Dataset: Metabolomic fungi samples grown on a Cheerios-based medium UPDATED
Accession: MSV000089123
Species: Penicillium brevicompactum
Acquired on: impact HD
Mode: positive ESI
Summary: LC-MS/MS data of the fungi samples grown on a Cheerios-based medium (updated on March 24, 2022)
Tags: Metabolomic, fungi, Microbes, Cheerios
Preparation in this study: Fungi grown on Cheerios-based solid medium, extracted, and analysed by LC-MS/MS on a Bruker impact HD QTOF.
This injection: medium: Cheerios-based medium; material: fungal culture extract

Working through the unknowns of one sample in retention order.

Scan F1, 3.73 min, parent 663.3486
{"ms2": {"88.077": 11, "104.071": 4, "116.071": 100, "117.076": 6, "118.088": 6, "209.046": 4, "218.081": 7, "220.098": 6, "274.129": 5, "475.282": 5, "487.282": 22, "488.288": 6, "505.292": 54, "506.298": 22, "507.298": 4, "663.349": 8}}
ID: Ranked ion formulas (unconfirmed): C34H51N2O11+ (93% of fragment height). Low-mass fragments fit 118.088 C5H12NO2+, 116.071 C5H10NO2+, 88.077 C4H10NO+.

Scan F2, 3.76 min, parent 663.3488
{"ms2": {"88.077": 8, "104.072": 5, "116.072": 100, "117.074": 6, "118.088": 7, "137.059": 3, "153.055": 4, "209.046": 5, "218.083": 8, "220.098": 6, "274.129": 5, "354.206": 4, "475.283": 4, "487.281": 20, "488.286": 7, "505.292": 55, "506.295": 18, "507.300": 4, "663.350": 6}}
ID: Low-mass fragments fit 118.088 C5H12NO2+, 116.072 C5H10NO2+, 104.072 C4H10NO2+, 88.077 C4H10NO+.

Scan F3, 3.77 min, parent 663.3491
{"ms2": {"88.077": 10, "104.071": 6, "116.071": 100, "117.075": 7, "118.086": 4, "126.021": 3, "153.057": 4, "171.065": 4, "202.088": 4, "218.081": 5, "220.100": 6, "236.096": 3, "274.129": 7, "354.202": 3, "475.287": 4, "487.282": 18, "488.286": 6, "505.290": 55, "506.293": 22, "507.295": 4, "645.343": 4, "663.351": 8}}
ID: Low-mass fragments fit 116.071 C5H10NO2+, 104.071 C4H10NO2+, 88.077 C4H10NO+.

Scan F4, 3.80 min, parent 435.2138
{"ms2": {"258.150": [12, "C16H20NO2+ (C6H11NO5 lost)"], "260.165": [5, "C16H22NO2+ (C6H9NO5 lost)"], "286.145": [96, "C17H20NO3+ (C5H11NO4 lost)"], "287.149": 18, "288.159": 8, "303.172": [7, "C17H23N2O3+ (C5H8O4 lost)"], "304.156": [100, "C17H22NO4+ (C5H9NO3 lost)"], "305.159": 19, "306.170": 11, "321.182": [48, "C17H25N2O4+ (C5H6O3 lost)"], "322.185": 9, "323.196": 5}}
ID: [M+H]+ of C22H30N2O7; probably Himeic acid E, CC(CC(=O)NC(=O)c1c[nH]c(C=CCCCCCCCCC(=O)O)cc1=O)C(=O)O or a near isomer. (p = 0.71).
Chance of each structure for C22H30N2O7 [M+H]+: Himeic acid E, CC(CC(=O)NC(=O)c1c[nH]c(C=CCCCCCCCCC(=O)O)cc1=O)C(=O)O (71%); none of these (29%)

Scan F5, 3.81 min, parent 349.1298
{"ms2": {"107.051": 10, "123.083": 18, "125.061": [10, "C7H9O2+"], "151.040": [33, "C8H7O3+ (C10H14O4 lost)"], "163.041": [31, "C9H7O3+ (C9H14O4 lost)"], "173.024": 15, "191.039": 12, "226.063": 16, "227.072": [92, "C14H11O3+ (C4H10O4 lost)"], "235.075": [17, "C16H11O2+ (C2H10O5 lost)"], "236.085": 50, "237.102": 13, "240.079": 14, "241.085": 22, "253.087": [86, "C16H13O3+ (C2H8O4 lost)"], "254.095": 100, "255.066": [21, "C15H11O4+ (C3H10O3 lost)"], "255.096": 11, "269.118": [66, "C17H17O3+ (CH4O4 lost)"], "281.086": 21, "282.089": 11, "313.108": [19, "C18H17O5+ (2 H2O lost)"]}}
ID: Tentative composition C18H21O7+. (p = 0.59)

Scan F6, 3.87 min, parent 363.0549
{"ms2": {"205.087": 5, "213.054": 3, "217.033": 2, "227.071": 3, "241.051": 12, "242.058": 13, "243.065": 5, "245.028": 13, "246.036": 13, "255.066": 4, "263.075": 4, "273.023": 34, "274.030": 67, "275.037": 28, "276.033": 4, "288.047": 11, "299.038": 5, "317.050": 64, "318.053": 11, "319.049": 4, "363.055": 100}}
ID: Reads as iron adduct ion (FeC16H19O6+). (p = 0.72)

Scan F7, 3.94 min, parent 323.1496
{"ms2": {"97.065": [13, "C6H9O+"], "109.066": [12, "C7H9O+"], "121.065": [11, "C8H9O+"], "123.083": 13, "149.023": [14, "C8H5O3+ (C9H18O3 lost)"], "151.041": [21, "C8H7O3+ (C9H16O3 lost)"], "163.078": 13, "167.032": 16, "179.071": [19, "C10H11O3+ (C7H12O3 lost)"], "191.068": 23, "193.050": [25, "C10H9O4+ (C7H14O2 lost)"], "202.061": 14, "203.070": [12, "C12H11O3+ (C5H12O3 lost)"], "207.066": [96, "C11H11O4+ (C6H12O2 lost)"], "208.071": 14, "217.087": [100, "C13H13O3+ (C4H10O3 lost)"], "221.083": [19, "C12H13O4+ (C5H10O2 lost)"], "259.134": [12, "C16H19O3+ (CH2O2 + H2O lost)"], "261.079": [12, "C14H13O5+ (C3H10O lost)"], "261.113": [33, "C15H17O4+ (C2H6O2 lost)"], "287.129": [31, "C17H19O4+ (2 H2O lost)"], "305.136": 14}}
ID: Ion C17H23O6+, likely [M+H]+ of C17H22O6; structure open. (p = 0.90)

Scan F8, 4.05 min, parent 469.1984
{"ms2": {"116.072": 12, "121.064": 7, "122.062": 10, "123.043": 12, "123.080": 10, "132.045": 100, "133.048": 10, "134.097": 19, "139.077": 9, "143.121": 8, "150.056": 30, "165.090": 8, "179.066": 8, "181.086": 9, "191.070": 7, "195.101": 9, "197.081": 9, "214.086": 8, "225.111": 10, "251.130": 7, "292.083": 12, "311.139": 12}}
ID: Low-mass fragments fit 134.097 C9H12N+, 116.072 C5H10NO2+.

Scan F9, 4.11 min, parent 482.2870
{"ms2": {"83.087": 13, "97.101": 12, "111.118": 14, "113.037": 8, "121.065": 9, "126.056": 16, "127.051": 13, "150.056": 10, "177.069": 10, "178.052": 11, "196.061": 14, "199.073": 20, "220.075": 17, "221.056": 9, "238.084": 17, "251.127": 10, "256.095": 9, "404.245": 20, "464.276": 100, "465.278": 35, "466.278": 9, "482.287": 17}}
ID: Neutral losses: H2O to 464.276. Low-mass fragments fit 111.118 C8H15+, 97.101 C7H13+, 83.087 C6H11+.

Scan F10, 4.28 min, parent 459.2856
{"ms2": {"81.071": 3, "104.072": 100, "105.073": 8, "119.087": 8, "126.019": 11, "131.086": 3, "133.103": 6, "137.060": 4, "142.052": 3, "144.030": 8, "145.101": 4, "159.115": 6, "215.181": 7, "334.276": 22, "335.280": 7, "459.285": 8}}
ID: Low-mass fragments fit 133.103 C10H13+, 119.087 C9H11+, 104.072 C4H10NO2+.

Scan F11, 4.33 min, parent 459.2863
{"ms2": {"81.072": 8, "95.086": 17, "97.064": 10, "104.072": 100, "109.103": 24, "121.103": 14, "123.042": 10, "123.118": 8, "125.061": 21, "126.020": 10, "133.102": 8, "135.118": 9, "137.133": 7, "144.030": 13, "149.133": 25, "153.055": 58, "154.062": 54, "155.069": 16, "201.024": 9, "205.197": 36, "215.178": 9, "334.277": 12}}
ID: Low-mass fragments fit 135.118 C10H15+, 133.102 C10H13+, 126.020 C5H4NO3+, 123.118 C9H15+, 121.103 C9H13+, 109.103 C8H13+, 104.072 C4H10NO2+, 95.086 C7H11+.

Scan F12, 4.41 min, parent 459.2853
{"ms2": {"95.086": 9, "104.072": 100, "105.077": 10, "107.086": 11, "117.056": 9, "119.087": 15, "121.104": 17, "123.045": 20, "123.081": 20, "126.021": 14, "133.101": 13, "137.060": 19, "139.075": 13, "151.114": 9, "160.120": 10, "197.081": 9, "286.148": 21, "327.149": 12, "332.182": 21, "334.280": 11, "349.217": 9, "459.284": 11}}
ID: Low-mass fragments fit 119.087 C9H11+, 107.086 C8H11+, 104.072 C4H10NO2+.

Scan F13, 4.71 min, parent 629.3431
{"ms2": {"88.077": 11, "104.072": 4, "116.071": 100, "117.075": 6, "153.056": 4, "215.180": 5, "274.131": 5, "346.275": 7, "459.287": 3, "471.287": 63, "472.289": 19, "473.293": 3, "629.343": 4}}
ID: Low-mass fragments fit 116.071 C5H10NO2+, 88.077 C4H10NO+.

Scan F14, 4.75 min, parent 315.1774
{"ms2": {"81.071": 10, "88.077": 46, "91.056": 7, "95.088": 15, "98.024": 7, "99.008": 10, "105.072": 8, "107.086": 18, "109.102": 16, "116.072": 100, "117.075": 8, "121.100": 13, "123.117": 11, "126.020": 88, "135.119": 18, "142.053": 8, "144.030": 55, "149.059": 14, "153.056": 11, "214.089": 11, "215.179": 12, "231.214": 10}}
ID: Low-mass fragments fit 135.119 C10H15+, 123.117 C9H15+, 109.102 C8H13+, 107.086 C8H11+, 105.072 C8H9+, 99.008 C4H3O3+, 98.024 C4H4NO2+, 88.077 C4H10NO+, 81.071 C6H9+.

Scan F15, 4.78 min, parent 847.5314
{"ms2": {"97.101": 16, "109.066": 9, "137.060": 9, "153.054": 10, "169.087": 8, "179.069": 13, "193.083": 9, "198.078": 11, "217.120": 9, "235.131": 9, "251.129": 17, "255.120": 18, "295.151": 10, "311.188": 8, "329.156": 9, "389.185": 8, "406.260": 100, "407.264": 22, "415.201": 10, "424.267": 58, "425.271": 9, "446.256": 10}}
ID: Possibly a dimer of the ion at 424.267. Low-mass fragments fit 97.101 C7H13+.
